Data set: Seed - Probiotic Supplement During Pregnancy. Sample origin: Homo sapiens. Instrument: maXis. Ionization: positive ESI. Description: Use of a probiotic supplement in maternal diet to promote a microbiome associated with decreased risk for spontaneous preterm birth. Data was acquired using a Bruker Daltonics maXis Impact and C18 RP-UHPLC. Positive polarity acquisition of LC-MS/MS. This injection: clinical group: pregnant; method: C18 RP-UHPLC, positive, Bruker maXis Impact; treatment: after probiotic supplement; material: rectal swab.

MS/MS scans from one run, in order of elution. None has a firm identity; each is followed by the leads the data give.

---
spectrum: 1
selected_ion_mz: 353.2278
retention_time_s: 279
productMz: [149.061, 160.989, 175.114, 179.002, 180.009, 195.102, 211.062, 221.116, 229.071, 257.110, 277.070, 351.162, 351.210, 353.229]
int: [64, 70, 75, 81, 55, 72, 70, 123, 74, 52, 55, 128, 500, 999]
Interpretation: Ion formula probably C18H34NaO5+. A better scan would help confirm this.

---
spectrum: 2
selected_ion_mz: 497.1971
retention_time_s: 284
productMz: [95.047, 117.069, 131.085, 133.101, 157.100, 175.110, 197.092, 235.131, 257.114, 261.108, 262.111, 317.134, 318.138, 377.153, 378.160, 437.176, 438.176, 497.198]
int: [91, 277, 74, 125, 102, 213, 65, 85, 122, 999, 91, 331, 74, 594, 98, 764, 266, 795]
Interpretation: Likely metal adduct ion.

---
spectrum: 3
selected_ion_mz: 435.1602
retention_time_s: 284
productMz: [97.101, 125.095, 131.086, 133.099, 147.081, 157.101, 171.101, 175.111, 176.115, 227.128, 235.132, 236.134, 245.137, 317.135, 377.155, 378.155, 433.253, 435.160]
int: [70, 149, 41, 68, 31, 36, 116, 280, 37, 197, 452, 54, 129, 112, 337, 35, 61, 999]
ion: ["C7H13+", null, "C10H11+", null, "C10H11O+", null, null, null, null, null, null, null, null, null, "C18H26NaO7+ loss of C2H2O2", null, null, "C20H28NaO9+ (precursor)"]
Interpretation: Ion formula probably C20H28NaO9+. A better scan would help confirm this.

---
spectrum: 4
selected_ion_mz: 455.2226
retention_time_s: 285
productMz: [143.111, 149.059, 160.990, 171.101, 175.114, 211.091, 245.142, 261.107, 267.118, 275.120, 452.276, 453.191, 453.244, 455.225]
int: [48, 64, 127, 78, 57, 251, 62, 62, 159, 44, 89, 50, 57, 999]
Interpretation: The ion is C21H36NaO9+. This ion alone may not settle the call.

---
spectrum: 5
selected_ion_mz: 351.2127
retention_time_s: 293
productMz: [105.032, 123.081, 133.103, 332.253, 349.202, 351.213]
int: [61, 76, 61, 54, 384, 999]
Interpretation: Ion formula probably C18H32NaO5+. A better scan would help confirm this.

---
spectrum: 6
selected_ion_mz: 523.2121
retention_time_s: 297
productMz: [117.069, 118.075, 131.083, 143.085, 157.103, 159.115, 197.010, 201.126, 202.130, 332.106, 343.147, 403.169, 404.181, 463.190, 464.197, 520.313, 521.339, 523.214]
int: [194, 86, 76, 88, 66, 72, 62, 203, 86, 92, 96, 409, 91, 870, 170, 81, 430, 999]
ion: [null, null, null, "C11H11+", "C12H13+", null, "C8H5O6+", null, null, null, null, "C20H28NaO7+", null, "C22H32NaO9+ loss of C2H4O2", null, null, null, "C24H36NaO11+ (precursor)"]
Interpretation: Ion C24H36NaO11+, likely [M+Na]+ of C24H36O11; structure open.

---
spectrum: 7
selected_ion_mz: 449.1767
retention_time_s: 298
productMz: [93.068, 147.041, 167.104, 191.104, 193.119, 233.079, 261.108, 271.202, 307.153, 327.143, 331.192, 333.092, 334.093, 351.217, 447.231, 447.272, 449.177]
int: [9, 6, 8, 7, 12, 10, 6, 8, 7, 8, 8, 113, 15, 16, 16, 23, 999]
ion: [null, "C7H8NaO2+", "C8H16NaO2+", "C10H16NaO2+", "C10H18NaO2+", null, "C13H18NaO4+", "C17H28NaO+", null, null, null, "C15H18NaO7+", null, null, null, null, "C21H30NaO9+ (precursor)"]
Interpretation: Ion formula probably C21H30NaO9+. A better scan would help confirm this.

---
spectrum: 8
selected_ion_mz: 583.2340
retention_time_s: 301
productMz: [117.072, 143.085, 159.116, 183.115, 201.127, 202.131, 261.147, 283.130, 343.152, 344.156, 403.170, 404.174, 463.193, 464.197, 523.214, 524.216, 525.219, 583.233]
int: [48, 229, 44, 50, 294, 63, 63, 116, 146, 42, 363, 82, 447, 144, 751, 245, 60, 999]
ion: ["C9H9+", "C11H11+", null, null, null, null, null, null, "C18H24NaO5+", null, "C20H28NaO7+", null, null, null, "C24H36NaO11+ loss of C2H4O2", null, null, "C26H40NaO13+ (precursor)"]
Interpretation: Ion formula probably C26H40NaO13+.

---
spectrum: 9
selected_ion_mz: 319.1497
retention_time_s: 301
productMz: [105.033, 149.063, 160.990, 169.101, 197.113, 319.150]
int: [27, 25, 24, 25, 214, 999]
ion: [null, null, null, null, "C9H18NaO3+", "C16H24NaO5+ (precursor)"]
Interpretation: Ion formula probably C16H24NaO5+. A better scan would help confirm this.

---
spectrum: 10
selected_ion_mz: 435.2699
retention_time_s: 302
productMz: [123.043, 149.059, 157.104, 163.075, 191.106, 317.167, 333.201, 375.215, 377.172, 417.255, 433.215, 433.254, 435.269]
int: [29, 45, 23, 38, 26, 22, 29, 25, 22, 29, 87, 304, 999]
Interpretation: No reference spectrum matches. Formula candidates: C24H39N2O3S+, score 0.11.

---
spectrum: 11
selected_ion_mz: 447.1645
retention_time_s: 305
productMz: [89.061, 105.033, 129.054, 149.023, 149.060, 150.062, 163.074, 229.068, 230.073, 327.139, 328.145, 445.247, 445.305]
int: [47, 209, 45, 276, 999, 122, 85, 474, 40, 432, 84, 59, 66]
ion: ["C4H9O2+", "C7H5O+", "C6H9O3+", "C8H5O3+", "C9H9O2+", null, "C10H11O2+", "C10H13O6+", null, null, null, null, null]
Interpretation: Ion formula probably C23H27O9+. Likely class: Benzene and substituted derivatives.
Ranked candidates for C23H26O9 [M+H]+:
- O=C(OCCOCCOCCOCCOC(=O)c1ccccc1C(=O)O)c1ccccc1 (in silico) (0.13)
- O=C(OCCOCCOC(=O)c1ccccc1C(=O)OCCOCCO)c1ccccc1 (in silico) (0.06)
- other (0.81)

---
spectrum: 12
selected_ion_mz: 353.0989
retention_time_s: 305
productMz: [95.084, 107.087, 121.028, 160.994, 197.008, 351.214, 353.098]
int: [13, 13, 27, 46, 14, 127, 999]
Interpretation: Ion formula probably C18H18NaO6+. A better scan would help confirm this.

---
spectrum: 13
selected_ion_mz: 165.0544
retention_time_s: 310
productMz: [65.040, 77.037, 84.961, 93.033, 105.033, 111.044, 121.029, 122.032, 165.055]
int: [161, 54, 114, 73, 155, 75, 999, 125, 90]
ion: ["C5H5+", "C6H5+ loss of C3H4O3", null, "C6H5O+ loss of C3H4O2", "C7H5O+ loss of C2H4O2", "C6H7O2+ loss of C3H2O", "C7H5O2+ loss of C2H4O", null, "C9H9O3+ (precursor)"]
Interpretation: Ion formula probably C9H9O3+. A better scan would help confirm this.

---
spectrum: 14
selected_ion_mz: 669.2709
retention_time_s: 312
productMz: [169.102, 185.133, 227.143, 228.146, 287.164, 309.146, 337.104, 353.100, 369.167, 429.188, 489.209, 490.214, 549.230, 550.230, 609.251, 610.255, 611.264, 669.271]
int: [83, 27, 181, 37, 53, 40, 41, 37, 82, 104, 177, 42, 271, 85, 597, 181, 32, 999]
ion: ["C13H13+", null, null, null, null, null, null, null, "C20H26NaO5+", "C22H30NaO7+", "C24H34NaO9+", null, null, null, "C28H42NaO13+ loss of C2H4O2", null, null, "C30H46NaO15+ (precursor)"]
Interpretation: Ion C30H46NaO15+, likely [M+Na]+ of C30H46O15; structure open. A better scan would help confirm this.

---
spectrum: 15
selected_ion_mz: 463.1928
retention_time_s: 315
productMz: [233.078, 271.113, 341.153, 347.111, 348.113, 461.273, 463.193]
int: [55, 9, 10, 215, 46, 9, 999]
ion: ["C11H14NaO4+", "C11H20NaO6+", null, "C16H20NaO7+", null, null, "C22H32NaO9+ (precursor)"]
Interpretation: Ion C22H32NaO9+, likely [M+Na]+ of C22H32O9; structure open.
